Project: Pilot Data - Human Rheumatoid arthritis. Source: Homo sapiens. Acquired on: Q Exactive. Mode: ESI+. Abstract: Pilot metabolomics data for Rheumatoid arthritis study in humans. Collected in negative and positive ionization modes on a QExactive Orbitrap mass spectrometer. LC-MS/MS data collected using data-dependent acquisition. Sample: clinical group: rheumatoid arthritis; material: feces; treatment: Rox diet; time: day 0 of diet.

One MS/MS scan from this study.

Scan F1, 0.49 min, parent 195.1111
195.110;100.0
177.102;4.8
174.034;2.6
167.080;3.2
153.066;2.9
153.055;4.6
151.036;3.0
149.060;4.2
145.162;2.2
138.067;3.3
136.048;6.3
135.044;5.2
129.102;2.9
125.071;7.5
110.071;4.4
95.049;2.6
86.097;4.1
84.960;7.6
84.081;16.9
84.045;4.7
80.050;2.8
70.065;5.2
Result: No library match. Formula: undetermined. Mass differences fit H2O to 177.102, C2H4 to 167.080. By mass alone: 138.067 C6H8N3O+, 129.102 C6H13N2O+, 125.071 C6H9N2O+, 95.049 C6H7O+, 86.097 C5H12N+, 84.081 C5H10N+, 84.045 C4H6NO+, 80.050 C5H6N+, 70.065 C4H8N+. Often a marker: 86.097 (leucine or isoleucine immonium), 84.081 (lysine or pipecolate immonium), 84.045 (glutamate or glutamine fragment); isomers are possible.
